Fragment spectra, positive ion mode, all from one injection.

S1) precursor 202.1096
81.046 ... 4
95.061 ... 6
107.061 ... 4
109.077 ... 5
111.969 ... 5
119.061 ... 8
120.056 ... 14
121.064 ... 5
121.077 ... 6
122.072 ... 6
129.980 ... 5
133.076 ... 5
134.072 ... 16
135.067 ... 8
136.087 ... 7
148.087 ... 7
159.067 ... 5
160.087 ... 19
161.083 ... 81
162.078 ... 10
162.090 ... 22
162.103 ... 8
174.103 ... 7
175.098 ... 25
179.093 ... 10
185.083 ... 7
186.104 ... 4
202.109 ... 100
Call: Ion formula C10H12N5+; adduct and structure open. This scan alone may not settle the call. It comes off at 10.2 min.
Peak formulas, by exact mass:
- 202.109 C10H12N5+ (precursor)
- 185.083 C10H9N4+ (loss of NH3)
- 175.098 C9H11N4+ (loss of HCN)
- 162.103 C9H12N3+ (loss of CN2)
- 162.090 C8H10N4+•
- 162.078 C7H8N5+ (loss of C3H4)
- 161.083 C8H9N4+ (loss of C2H3N)
- 160.087 C9H10N3+ (loss of CH2N2)
- 159.067 C8H7N4+ (loss of C2H5N)
- 148.087 C8H10N3+ (loss of C2H2N2)
- 136.087 C7H10N3+ (loss of C3H2N2)
- 135.067 C6H7N4+ (loss of C4H5N)
- 134.072 C7H8N3+ (loss of C3H4N2)
- 133.076 C8H9N2+ (loss of C2H3N3)
- 122.072 C6H8N3+ (loss of C4H4N2)
- 121.077 C7H9N2+ (loss of C3H3N3)
- 120.056 C6H6N3+ (loss of C4H6N2)
- 119.061 C7H7N2+ (loss of C3H5N3)
- 109.077 C6H9N2+ (loss of C4H3N3)
- 107.061 C6H7N2+ (loss of C4H5N3)
- 95.061 C5H7N2+ (loss of C5H5N3)
- 81.046 C4H5N2+ (loss of C6H7N3)

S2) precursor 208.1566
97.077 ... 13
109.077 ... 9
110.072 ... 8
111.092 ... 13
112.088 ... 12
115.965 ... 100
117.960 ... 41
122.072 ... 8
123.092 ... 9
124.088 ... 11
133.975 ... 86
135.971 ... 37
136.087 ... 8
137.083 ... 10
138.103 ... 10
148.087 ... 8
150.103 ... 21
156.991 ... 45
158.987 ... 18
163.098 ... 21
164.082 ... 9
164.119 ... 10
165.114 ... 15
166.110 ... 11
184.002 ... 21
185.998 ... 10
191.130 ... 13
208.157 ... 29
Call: Tentative composition C10H18N5+. The call may need more than this one scan. Much of the strong signal is not assigned to this ion. It comes off at 10.2 min.

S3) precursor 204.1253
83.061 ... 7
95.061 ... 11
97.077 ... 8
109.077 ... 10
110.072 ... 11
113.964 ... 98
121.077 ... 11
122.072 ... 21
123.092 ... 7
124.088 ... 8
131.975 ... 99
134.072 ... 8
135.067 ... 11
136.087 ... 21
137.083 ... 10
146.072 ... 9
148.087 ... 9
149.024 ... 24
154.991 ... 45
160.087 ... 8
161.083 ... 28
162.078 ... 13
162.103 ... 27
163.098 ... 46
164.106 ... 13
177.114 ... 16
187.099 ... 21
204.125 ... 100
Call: Tentative composition C10H14N5+. The call may need more than this one scan. It comes off at 10.2 min.
Peak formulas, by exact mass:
- 204.125 C10H14N5+ (precursor)
- 187.099 C10H11N4+ (loss of NH3)
- 164.106 C8H12N4+•
- 163.098 C8H11N4+ (loss of C2H3N)
- 162.103 C9H12N3+ (loss of CH2N2)
- 162.078 C7H8N5+ (loss of C3H6)
- 161.083 C8H9N4+ (loss of C2H5N)
- 160.087 C9H10N3+ (loss of CH4N2)
- 148.087 C8H10N3+ (loss of C2H4N2)
- 146.072 C8H8N3+ (loss of C2H6N2)
- 137.083 C6H9N4+ (loss of C4H5N)
- 136.087 C7H10N3+ (loss of C3H4N2)
- 135.067 C6H7N4+ (loss of C4H7N)
- 134.072 C7H8N3+ (loss of C3H6N2)
- 124.088 C6H10N3+ (loss of C4H4N2)
- 123.092 C7H11N2+ (loss of C3H3N3)
- 122.072 C6H8N3+ (loss of C4H6N2)
- 121.077 C7H9N2+ (loss of C3H5N3)
- 110.072 C5H8N3+ (loss of C5H6N2)
- 109.077 C6H9N2+ (loss of C4H5N3)
- 97.077 C5H9N2+ (loss of C5H5N3)
- 95.061 C5H7N2+ (loss of C5H7N3)
- 83.061 C4H7N2+ (loss of C6H7N3)

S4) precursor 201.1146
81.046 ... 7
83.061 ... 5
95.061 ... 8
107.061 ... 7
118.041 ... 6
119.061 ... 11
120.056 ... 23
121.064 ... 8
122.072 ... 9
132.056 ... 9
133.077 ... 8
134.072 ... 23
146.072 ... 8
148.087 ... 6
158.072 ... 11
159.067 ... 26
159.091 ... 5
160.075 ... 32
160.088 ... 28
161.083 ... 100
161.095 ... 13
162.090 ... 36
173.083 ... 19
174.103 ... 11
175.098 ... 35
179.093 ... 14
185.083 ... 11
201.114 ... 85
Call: Tentative composition C11H13N4+. The call may need more than this one scan. It comes off at 10.1 min.
Peak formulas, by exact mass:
- 201.114 C11H13N4+ (precursor)
- 185.083 C10H9N4+ (loss of CH4)
- 175.098 C9H11N4+ (loss of C2H2)
- 174.103 C10H12N3+ (loss of HCN)
- 173.083 C9H9N4+ (loss of C2H4)
- 162.090 C8H10N4+•
- 161.095 C9H11N3+•
- 161.083 C8H9N4+ (loss of C3H4)
- 160.088 C9H10N3+ (loss of C2H3N)
- 160.075 C8H8N4+•
- 159.067 C8H7N4+ (loss of C3H6)
- 158.072 C9H8N3+ (loss of C2H5N)
- 148.087 C8H10N3+ (loss of C3H3N)
- 146.072 C8H8N3+ (loss of C3H5N)
- 134.072 C7H8N3+ (loss of C4H5N)
- 133.077 C8H9N2+ (loss of C3H4N2)
- 132.056 C7H6N3+ (loss of C4H7N)
- 122.072 C6H8N3+ (loss of C5H5N)
- 120.056 C6H6N3+ (loss of C5H7N)
- 119.061 C7H7N2+ (loss of C4H6N2)
- 118.041 C6H4N3+ (loss of C5H9N)
- 107.061 C6H7N2+ (loss of C5H6N2)
- 95.061 C5H7N2+ (loss of C6H6N2)
- 83.061 C4H7N2+ (loss of C7H6N2)
- 81.046 C4H5N2+ (loss of C7H8N2)

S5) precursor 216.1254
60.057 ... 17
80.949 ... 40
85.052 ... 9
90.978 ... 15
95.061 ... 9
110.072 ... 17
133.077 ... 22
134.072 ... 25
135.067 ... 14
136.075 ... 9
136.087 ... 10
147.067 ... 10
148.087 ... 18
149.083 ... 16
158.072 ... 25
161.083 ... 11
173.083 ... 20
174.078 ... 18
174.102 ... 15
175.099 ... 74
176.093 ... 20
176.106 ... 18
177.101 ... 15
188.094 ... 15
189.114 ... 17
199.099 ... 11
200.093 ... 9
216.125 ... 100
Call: Tentative composition C11H14N5+. The call may need more than this one scan. It comes off at 10.1 min.
Peak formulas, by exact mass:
- 216.125 C11H14N5+ (precursor)
- 199.099 C11H11N4+ (loss of NH3)
- 189.114 C10H13N4+ (loss of HCN)
- 188.094 C9H10N5+ (loss of C2H4)
- 176.106 C9H12N4+•
- 176.093 C8H10N5+ (loss of C3H4)
- 175.099 C9H11N4+ (loss of C2H3N)
- 174.078 C8H8N5+ (loss of C3H6)
- 173.083 C9H9N4+ (loss of C2H5N)
- 161.083 C8H9N4+ (loss of C3H5N)
- 158.072 C9H8N3+ (loss of C2H6N2)
- 149.083 C7H9N4+ (loss of C4H5N)
- 148.087 C8H10N3+ (loss of C3H4N2)
- 147.067 C7H7N4+ (loss of C4H7N)
- 136.087 C7H10N3+ (loss of C4H4N2)
- 136.075 C6H8N4+•
- 135.067 C6H7N4+ (loss of C5H7N)
- 134.072 C7H8N3+ (loss of C4H6N2)
- 133.077 C8H9N2+ (loss of C3H5N3)
- 110.072 C5H8N3+ (loss of C6H6N2)
- 95.061 C5H7N2+ (loss of C6H7N3)

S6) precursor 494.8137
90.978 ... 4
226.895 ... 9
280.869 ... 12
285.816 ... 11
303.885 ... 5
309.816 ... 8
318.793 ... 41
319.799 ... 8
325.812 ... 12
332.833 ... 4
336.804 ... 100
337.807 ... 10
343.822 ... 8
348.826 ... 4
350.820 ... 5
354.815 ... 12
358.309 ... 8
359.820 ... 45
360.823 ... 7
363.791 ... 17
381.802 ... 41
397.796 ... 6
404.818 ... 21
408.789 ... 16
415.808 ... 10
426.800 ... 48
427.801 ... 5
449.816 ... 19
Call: Reads as inorganic or metal-containing ion. It comes off at 10.1 min.

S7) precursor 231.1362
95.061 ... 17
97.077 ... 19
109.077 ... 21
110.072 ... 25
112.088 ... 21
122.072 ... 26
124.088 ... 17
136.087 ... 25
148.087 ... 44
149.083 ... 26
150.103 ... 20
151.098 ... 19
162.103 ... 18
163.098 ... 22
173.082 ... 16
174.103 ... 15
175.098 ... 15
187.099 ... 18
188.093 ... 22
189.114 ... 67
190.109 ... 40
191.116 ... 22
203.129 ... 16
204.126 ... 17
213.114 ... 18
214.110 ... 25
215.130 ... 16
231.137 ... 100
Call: Tentative composition C11H15N6+. This scan alone may not settle the call. It comes off at 10.1 min.
Peak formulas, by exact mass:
- 231.137 C11H15N6+ (precursor)
- 214.110 C11H12N5+ (loss of NH3)
- 204.126 C10H14N5+ (loss of HCN)
- 189.114 C10H13N4+ (loss of CH2N2)
- 187.099 C10H11N4+ (loss of CH4N2)
- 175.098 C9H11N4+ (loss of C2H4N2)
- 174.103 C10H12N3+ (loss of CH3N3)
- 173.082 C9H9N4+ (loss of C2H6N2)
- 163.098 C8H11N4+ (loss of C3H4N2)
- 162.103 C9H12N3+ (loss of C2H3N3)
- 151.098 C7H11N4+ (loss of C4H4N2)
- 150.103 C8H12N3+ (loss of C3H3N3)
- 149.083 C7H9N4+ (loss of C4H6N2)
- 148.087 C8H10N3+ (loss of C3H5N3)
- 136.087 C7H10N3+ (loss of C4H5N3)
- 124.088 C6H10N3+ (loss of C5H5N3)
- 122.072 C6H8N3+ (loss of C5H7N3)
- 112.088 C5H10N3+ (loss of C6H5N3)
- 110.072 C5H8N3+ (loss of C6H7N3)
- 109.077 C6H9N2+ (loss of C5H6N4)
- 97.077 C5H9N2+ (loss of C6H6N4)
- 95.061 C5H7N2+ (loss of C6H8N4)

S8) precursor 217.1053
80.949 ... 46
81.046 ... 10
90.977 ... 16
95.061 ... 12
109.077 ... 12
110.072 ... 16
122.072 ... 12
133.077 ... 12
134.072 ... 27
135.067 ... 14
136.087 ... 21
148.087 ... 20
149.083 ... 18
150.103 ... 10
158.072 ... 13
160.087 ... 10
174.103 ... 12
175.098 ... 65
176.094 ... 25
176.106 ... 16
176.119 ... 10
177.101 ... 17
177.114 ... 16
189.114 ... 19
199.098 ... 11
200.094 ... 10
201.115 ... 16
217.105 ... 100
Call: Fragments with one fitting formula: 136.087 C7H10N3+, 134.072 C7H8N3+, 133.077 C8H9N2+, 122.072 C6H8N3+, 110.072 C5H8N3+, 109.077 C6H9N2+, 95.061 C5H7N2+, 81.046 C4H5N2+. No formula scored well. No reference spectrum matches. It comes off at 10.2 min.

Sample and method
Sample origin: Mus musculus
MS platform: Q Exactive Plus
Sample metadata: treatment: untreated control; strain: Neuro-2a; dose: 0; material: cells
Dataset: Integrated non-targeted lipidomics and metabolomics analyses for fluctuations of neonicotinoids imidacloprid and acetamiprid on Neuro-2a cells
